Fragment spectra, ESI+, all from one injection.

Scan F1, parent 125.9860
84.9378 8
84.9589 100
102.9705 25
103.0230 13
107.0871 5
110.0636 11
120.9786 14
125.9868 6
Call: Probably not a sample metabolite as such: calcium adduct ion, CaC3H4NO2+. RT = 144 s

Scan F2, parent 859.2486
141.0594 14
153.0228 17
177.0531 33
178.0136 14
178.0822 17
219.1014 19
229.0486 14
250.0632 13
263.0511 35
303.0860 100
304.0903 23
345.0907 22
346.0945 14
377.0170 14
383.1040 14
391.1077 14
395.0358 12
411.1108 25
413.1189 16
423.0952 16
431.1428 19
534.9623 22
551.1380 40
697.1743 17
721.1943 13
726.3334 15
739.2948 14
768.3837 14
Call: Best ion formula, uncertain: C37H47O23+. RT = 149 s.
Peaks: m/z 721.1943 C33H37O18+ | m/z 697.1743 C34H33O16+ | m/z 551.1380 C25H27O14+ | m/z 411.1108 C15H23O13+ | m/z 377.0170 C9H13O16+ | m/z 345.0907 C25H13O2+ | m/z 303.0860 C16H15O6+ | m/z 229.0486 C13H9O4+ | m/z 219.1014 C13H15O3+ | m/z 177.0531 C10H9O3+

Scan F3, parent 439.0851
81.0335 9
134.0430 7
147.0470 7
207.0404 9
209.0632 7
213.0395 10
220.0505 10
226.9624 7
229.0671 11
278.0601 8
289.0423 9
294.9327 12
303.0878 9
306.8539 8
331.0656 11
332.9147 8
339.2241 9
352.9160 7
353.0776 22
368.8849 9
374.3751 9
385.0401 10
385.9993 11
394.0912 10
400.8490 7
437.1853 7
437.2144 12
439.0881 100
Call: Best ion formula, uncertain: C17H20NaO12+. This scan alone may not settle the call. RT = 142 s

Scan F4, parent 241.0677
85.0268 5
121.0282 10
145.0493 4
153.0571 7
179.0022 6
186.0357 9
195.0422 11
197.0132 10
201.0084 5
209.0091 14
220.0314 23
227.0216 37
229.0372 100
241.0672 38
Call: The ion is C9H14NaO6+. This scan alone may not settle the call. Much of the strong signal is not assigned to this ion. RT = 147 s

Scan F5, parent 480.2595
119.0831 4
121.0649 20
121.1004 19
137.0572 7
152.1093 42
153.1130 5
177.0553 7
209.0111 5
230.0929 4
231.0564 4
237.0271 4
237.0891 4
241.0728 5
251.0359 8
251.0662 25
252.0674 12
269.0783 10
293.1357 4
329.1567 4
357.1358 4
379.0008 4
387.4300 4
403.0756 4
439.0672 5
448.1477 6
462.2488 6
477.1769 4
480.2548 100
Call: The ion is C25H38NO8+. This scan alone may not settle the call. RT = 148 s

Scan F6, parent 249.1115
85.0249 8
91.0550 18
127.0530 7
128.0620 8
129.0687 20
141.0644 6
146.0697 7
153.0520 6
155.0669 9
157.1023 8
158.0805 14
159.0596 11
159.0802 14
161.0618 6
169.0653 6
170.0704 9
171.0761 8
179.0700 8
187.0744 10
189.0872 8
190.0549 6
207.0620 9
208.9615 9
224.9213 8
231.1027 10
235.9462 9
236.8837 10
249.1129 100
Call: Best ion formula, uncertain: C14H17O4+. RT = 153 s

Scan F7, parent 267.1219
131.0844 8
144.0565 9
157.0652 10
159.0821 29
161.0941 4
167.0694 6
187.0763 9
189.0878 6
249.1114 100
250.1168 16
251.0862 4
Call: Likely formula C14H18O5 ([M+H]+, ion C14H19O5+). This scan alone may not settle the call. RT = 152 s.
Peaks: m/z 249.1114 C14H17O4+ (H2O lost) | m/z 187.0763 C12H11O2+ (C2H8O3 lost) | m/z 167.0694 C9H11O3+ | m/z 157.0652 C11H9O+ | m/z 131.0844 C10H11+

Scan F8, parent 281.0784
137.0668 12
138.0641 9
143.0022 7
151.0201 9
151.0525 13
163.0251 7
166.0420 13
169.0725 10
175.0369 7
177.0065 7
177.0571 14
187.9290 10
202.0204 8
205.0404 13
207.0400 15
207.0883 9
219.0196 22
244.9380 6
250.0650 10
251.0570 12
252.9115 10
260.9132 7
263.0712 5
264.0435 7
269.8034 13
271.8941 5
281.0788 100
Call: The ion is C15H14NaO4+. Another ion of the same compound would help confirm this. RT = 150 s

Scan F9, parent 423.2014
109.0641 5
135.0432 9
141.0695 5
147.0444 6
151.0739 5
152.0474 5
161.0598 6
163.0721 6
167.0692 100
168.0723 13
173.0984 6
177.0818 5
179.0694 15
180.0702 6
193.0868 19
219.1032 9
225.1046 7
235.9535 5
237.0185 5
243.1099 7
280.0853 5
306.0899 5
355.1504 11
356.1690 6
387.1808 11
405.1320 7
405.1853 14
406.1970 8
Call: Likely formula C22H30O8 ([M+H]+, ion C22H31O8+). RT = 141 s.
Peaks: m/z 387.1808 C22H27O6+ (2 H2O lost) | m/z 355.1504 C21H23O5+ (CH8O3 lost) | m/z 219.1032 C13H15O3+ | m/z 193.0868 C11H13O3+ | m/z 179.0694 C10H11O3+ | m/z 167.0692 C9H11O3+ | m/z 161.0598 C10H9O2+ | m/z 151.0739 C9H11O2+ | m/z 147.0444 C9H7O2+ | m/z 141.0695 C11H9+ | m/z 135.0432 C8H7O2+ | m/z 109.0641 C7H9O+
Structure candidates for C22H30O8 [M+H]+, most likely first: 5,5'-Dimethoxysecoisolariciresinol, COc1cc(CC(CO)C(CO)Cc2cc(OC)c(O)c(OC)c2)cc(OC)c1O: 0.38 | none of these: 0.62

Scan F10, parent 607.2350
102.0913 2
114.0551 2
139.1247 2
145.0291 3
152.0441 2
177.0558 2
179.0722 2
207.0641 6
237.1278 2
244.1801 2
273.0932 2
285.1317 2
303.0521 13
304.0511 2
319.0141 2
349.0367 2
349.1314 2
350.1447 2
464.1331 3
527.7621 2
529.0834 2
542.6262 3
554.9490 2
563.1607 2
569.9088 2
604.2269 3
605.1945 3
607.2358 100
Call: Best ion formula, uncertain: C28H40NaO13+. This scan alone may not settle the call. RT = 141 s.
Peaks: m/z 607.2358 C28H40NaO13+ precursor | m/z 349.1314 C11H25O12+ | m/z 303.0521 C15H11O7+ | m/z 273.0932 C10H18NaO7+ | m/z 237.1278 C17H17O+ | m/z 177.0558 C10H9O3+ | m/z 145.0291 C9H5O2+

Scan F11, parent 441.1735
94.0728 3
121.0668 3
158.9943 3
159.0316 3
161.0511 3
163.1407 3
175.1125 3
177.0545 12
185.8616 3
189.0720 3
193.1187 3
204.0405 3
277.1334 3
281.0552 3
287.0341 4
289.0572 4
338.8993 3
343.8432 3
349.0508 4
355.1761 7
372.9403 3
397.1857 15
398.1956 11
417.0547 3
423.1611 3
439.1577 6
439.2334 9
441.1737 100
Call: Best ion formula, uncertain: C19H30NaO10+. RT = 155 s

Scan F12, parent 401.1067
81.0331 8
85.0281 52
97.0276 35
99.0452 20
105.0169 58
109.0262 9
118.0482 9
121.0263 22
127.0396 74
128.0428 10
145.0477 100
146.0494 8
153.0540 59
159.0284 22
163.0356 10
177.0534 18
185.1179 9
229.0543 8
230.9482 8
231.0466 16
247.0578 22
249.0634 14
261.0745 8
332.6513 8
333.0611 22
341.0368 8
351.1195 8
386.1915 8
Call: Likely formula C17H20O11 ([M+H]+, ion C17H21O11+). Likely class: Organooxygen compounds. RT = 148 s.
Peaks: m/z 333.0611 C16H13O8+ (CH8O3 lost) | m/z 261.0745 C14H13O5+ | m/z 247.0578 C13H11O5+ | m/z 229.0543 C6H13O9+ | m/z 185.1179 C10H17O3+ | m/z 177.0534 C10H9O3+ | m/z 159.0284 C6H7O5+ | m/z 153.0540 C8H9O3+ | m/z 127.0396 C6H7O3+ | m/z 105.0169 C3H5O4+ | m/z 99.0452 C5H7O2+ | m/z 97.0276 C5H5O2+ | m/z 85.0281 C4H5O2+ | m/z 81.0331 C5H5O+
Structure candidates for C17H20O11 [M+H]+, most likely first: COC(=O)c1ccccc1OC1OC(COC(=O)CC(=O)O)C(O)C(O)C1O (in silico): 0.18 | none of these: 0.82

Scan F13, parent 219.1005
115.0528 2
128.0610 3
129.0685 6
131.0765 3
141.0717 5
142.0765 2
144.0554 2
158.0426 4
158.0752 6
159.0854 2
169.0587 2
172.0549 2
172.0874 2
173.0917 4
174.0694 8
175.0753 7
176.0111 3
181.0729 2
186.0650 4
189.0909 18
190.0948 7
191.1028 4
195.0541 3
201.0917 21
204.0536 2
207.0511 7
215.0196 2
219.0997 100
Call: The ion is C13H15O3+. RT = 154 s

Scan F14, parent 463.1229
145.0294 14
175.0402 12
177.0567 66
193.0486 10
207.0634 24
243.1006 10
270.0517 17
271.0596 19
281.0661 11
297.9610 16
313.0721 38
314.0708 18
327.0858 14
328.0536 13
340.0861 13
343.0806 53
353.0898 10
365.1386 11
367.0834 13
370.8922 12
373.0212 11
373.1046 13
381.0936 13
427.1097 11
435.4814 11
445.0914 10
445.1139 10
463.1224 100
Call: Best ion formula, uncertain: C22H23O11+. RT = 151 s

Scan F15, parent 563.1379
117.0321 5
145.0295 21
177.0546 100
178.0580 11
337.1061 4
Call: Best ion formula, uncertain: C26H27O14+. RT = 143 s.
Peaks: m/z 337.1061 C20H17O5+ | m/z 177.0546 C10H9O3+ | m/z 145.0295 C9H5O2+ | m/z 117.0321 C8H5O+
Structure candidates for C26H26O14 [M+H]+, most likely first: COc1cc(C=CC(=O)OC(C(=O)O)C(O)C(OC(=O)C=Cc2ccc(O)c(OC)c2)C(O)C(=O)O)ccc1O: 0.26 | COc1cc(C=CC(=O)OC(C(=O)O)C(O)C(O)C(OC(=O)C=Cc2ccc(O)c(OC)c2)C(=O)O)ccc1O (in silico): 0.09 | none of these: 0.65

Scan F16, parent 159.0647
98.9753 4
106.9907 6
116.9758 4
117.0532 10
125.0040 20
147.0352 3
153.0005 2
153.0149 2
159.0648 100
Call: Best ion formula, uncertain: C7H11O4+. This scan alone may not settle the call. RT = 146 s

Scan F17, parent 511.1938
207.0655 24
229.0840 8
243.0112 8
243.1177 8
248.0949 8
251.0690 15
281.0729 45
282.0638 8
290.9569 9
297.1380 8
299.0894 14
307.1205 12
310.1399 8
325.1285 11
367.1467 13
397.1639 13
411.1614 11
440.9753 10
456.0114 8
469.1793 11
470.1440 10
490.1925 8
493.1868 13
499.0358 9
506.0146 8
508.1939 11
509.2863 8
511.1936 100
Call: Best ion formula, uncertain: C26H32NaO9+. This scan alone may not settle the call. RT = 155 s

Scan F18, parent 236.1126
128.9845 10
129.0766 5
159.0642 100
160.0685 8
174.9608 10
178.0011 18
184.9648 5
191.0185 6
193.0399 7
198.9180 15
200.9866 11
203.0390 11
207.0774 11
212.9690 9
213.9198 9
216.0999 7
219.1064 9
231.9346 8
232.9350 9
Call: [M+NH4]+ of C9H14O6, probably triacetin, CC(=O)OCC(COC(C)=O)OC(C)=O. This scan alone may not settle the call. RT = 146 s.
Peaks: m/z 159.0642 C7H11O4+ (C2H7NO2 lost)
Structure candidates for C9H14O6 [M+NH4]+, most likely first: triacetin, CC(=O)OCC(COC(C)=O)OC(C)=O: 0.83 | none of these: 0.17

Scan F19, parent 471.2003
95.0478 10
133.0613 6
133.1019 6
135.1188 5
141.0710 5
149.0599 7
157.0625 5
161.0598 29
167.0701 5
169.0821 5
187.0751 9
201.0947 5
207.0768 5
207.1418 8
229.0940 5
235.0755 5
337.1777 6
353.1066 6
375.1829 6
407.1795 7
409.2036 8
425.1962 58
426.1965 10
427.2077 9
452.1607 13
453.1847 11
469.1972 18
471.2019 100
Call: Tentatively Limonin, CC1(C)OC2CC(=O)OCC23C1CC(=O)C1(C)C3CCC2(C)C(c3ccoc3)OC(=O)C3OC321 (C26H30O8, [M+H]+). RT = 154 s.
Peaks: m/z 427.2077 C25H31O6+ (CO2 lost) | m/z 425.1962 C25H29O6+ (CH2O2 lost) | m/z 409.2036 C25H29O5+ (CH2O3 lost) | m/z 375.1829 C21H27O6+ (C5H4O2 lost) | m/z 337.1777 C22H25O3+ | m/z 235.0755 C16H11O2+ | m/z 187.0751 C12H11O2+ | m/z 167.0701 C9H11O3+ | m/z 161.0598 C10H9O2+ | m/z 149.0599 C9H9O2+ | m/z 141.0710 C11H9+ | m/z 133.1019 C10H13+ | m/z 95.0478 C6H7O+
Structure candidates for C26H30O8 [M+H]+, most likely first: Limonin, CC1(C)OC2CC(=O)OCC23C1CC(=O)C1(C)C3CCC2(C)C(c3ccoc3)OC(=O)C3OC321: 0.56 | CC1(C)OC2CC(=O)OCC23C1CC(=O)C1(C)C3CCC2(C)C(c3ccco3)OC(=O)C3OC321: 0.08 | CC1(C)OC2CCC(=O)OC23C1CC(=O)C1(C)C3CCC2(C)C(c3ccoc3)OC(=O)C3OC321: 0.05 | CC1(O)CC2CC(=O)OCC23C1CC(=O)C1(C)C3CCC2(C)C(c3ccoc3)OC(=O)C3OC321: 0.04 | none of these: 0.27

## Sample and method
Sample origin: Citrus sinensis
Mass spectrometer: maXis 4G
Preparation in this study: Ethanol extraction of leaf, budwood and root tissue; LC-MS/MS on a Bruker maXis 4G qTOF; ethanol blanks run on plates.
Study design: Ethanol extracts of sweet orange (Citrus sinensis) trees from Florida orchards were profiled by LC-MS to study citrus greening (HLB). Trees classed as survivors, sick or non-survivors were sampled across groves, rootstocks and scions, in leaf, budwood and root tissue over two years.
Disease rating: 3.5
Extract: ethanol
Strain: Valencia scion
Material: Budwood
Genotype: rootstock Swingle
Setting: orchard grove
Study: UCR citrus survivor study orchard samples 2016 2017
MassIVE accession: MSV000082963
